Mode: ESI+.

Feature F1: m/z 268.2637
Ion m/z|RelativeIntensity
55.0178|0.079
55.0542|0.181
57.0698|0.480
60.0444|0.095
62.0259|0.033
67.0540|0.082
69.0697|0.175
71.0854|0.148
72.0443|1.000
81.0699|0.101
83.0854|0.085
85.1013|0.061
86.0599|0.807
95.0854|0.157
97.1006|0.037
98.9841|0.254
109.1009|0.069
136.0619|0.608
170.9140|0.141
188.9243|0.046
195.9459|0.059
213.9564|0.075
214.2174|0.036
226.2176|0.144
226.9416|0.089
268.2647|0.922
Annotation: Best ion formula, uncertain: C17H34NO+. Retention 593 s.
Fragment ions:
  55.0178 C3H3O+
  55.0542 C4H7+
  57.0698 C4H9+
  60.0444 C2H6NO+
  67.0540 C5H7+
  69.0697 C5H9+
  71.0854 C5H11+
  72.0443 C3H6NO+
  81.0699 C6H9+
  83.0854 C6H11+
  85.1013 C6H13+
  86.0599 C4H8NO+
  95.0854 C7H11+
  109.1009 C8H13+
  268.2647 C17H34NO+ (precursor)

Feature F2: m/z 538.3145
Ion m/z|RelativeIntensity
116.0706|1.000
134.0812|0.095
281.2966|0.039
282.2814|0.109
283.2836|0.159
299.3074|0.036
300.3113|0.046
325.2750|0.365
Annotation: Likely formula C25H48NO9P ([M+H]+, ion C25H49NO9P+). Likely class: Glycerophospholipids. Retention 619 s.
Fragment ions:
  116.0706 C5H10NO2+
  134.0812 C5H12NO3+
  325.2750 C23H35N+•

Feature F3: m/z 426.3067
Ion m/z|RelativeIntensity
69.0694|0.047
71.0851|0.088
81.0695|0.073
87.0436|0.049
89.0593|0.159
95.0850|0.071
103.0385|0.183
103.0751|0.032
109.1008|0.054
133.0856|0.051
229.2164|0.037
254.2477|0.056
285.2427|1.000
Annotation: Likely formula C20H40O8 ([M+NH4]+, ion C20H44NO8+). Likely class: Carboxylic acids and derivatives. A better scan would help confirm this. Retention 563 s.
Fragment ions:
  69.0694 C5H9+
  71.0851 C5H11+
  81.0695 C6H9+
  87.0436 C4H7O2+
  89.0593 C4H9O2+
  95.0850 C7H11+
  103.0385 C4H7O3+
  109.1008 C8H13+
  133.0856 C6H13O3+
  285.2427 C17H33O3+

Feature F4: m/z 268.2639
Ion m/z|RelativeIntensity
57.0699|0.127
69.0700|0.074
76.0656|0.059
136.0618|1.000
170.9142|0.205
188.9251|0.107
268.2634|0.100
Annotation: Composition C17H34NO+; not identified further. A better scan would help confirm this. Much of the strong signal is not assigned to this ion. Retention 559 s.

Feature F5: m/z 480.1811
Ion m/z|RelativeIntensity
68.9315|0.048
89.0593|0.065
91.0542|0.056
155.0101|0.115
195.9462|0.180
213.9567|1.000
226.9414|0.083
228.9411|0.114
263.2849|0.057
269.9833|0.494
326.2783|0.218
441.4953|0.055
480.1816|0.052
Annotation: Fragments with one fitting formula: 91.0542 C7H7+, 89.0593 C4H9O2+. Retention 571 s.

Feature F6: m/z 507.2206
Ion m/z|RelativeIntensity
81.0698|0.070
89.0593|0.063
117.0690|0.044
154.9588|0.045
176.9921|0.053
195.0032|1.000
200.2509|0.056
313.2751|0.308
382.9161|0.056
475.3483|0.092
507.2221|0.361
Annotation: Fragments with one fitting formula: 89.0593 C4H9O2+, 81.0698 C6H9+. Retention 558 s.

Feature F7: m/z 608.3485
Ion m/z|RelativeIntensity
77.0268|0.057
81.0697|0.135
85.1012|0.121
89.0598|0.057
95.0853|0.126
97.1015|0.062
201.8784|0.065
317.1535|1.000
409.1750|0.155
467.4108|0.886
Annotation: Fragments with one fitting formula: 97.1015 C7H13+, 95.0853 C7H11+, 89.0598 C4H9O2+, 85.1012 C6H13+, 81.0697 C6H9+. Retention 568 s.

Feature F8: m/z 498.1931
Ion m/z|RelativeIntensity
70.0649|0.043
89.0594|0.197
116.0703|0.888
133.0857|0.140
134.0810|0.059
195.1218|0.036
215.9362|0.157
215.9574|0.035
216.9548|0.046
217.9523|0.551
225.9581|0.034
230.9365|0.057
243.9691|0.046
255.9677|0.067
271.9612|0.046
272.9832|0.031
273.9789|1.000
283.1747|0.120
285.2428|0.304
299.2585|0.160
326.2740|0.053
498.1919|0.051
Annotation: Likely metal adduct ion. Retention 583 s.

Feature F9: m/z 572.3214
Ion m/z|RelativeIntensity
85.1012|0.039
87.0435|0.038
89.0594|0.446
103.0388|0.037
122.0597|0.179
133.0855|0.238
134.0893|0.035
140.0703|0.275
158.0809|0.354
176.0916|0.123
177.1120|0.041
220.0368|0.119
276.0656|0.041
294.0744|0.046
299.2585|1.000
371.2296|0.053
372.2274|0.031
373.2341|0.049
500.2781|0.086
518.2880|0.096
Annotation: Fragments with one fitting formula: 158.0809 C7H12NO3+, 140.0703 C7H10NO2+, 133.0855 C6H13O3+, 122.0597 C7H8NO+, 89.0594 C4H9O2+. Retention 589 s.

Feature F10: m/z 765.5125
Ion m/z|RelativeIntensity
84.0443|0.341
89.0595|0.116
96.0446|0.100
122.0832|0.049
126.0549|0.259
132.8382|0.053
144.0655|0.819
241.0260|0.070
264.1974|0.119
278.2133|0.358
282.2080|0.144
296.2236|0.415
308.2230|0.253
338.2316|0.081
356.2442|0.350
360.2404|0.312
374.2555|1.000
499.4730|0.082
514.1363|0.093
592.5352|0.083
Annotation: Fragments with one fitting formula: 144.0655 C6H10NO3+, 126.0549 C6H8NO2+, 96.0446 C5H6NO+, 89.0595 C4H9O2+, 84.0443 C4H6NO+. Retention 619 s.

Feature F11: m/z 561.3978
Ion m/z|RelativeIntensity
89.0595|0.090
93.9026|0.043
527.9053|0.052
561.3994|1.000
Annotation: Best ion formula, uncertain: C28H58NaO9+. Retention 626 s.

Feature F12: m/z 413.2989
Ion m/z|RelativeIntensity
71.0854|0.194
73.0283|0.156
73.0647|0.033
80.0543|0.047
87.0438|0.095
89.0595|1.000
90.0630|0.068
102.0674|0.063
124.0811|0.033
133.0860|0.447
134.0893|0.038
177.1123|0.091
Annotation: Fragments with one fitting formula: 133.0860 C6H13O3+, 89.0595 C4H9O2+, 87.0438 C4H7O2+, 73.0283 C3H5O2+, 71.0854 C5H11+. Retention 560 s.

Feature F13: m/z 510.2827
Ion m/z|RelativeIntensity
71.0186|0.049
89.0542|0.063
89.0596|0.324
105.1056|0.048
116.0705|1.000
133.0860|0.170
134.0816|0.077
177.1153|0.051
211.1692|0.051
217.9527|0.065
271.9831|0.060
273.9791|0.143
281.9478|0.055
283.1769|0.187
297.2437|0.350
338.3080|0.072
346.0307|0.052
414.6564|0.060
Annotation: Best ion formula, uncertain: C28H41NNaO6+. This ion alone may not settle the call. Retention 575 s.
Fragment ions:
  116.0705 C5H10NO2+
  134.0816 C5H12NO3+
  211.1692 C13H23O2+
  283.1769 C15H25NO4+•
  297.2437 C21H31N+•

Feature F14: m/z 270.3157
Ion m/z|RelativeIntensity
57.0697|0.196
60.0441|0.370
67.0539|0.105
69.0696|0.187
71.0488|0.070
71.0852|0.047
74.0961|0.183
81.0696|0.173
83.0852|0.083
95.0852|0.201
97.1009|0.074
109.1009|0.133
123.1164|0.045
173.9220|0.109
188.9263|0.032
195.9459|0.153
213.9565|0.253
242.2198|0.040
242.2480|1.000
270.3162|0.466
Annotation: Best ion formula, uncertain: C18H40N+. The call may need more than this one scan. Retention 569 s.

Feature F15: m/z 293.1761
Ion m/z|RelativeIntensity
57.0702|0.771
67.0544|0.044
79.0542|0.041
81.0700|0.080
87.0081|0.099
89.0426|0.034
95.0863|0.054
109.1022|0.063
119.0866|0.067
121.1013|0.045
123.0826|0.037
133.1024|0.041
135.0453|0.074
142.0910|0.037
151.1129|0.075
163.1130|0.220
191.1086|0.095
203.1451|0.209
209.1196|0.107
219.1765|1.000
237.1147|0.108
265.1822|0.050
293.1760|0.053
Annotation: Fragments with one fitting formula: 87.0081 C3H3O3+, 81.0700 C6H9+, 57.0702 C4H9+. Retention 581 s.

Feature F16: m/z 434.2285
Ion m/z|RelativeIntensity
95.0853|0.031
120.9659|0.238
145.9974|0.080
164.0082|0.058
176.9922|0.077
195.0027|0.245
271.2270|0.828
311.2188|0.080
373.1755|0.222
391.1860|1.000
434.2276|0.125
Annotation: Likely the lipid LPE 13:0 (C18H38NO7P, [M+Na]+). Retention 546 s.
Fragment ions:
  145.9974 C2H6NNaO3P+
  164.0082 C2H8NNaO4P+
  176.9922 C3H7NaO5P+
  195.0027 C3H9NaO6P+
  271.2270 C16H31O3+
  311.2188 C16H32NaO4+
  373.1755 C16H31NaO6P+
  391.1860 C16H33NaO7P+
  434.2276 C18H38NNaO7P+ (precursor)

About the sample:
Sample origin: Escherichia coli
Mass spectrometer: Orbitrap ID-X
Sample metadata: method: Orbitrap ID-X LC-MS/MS; medium: M20; extract: methanol pellet extraction
Dataset: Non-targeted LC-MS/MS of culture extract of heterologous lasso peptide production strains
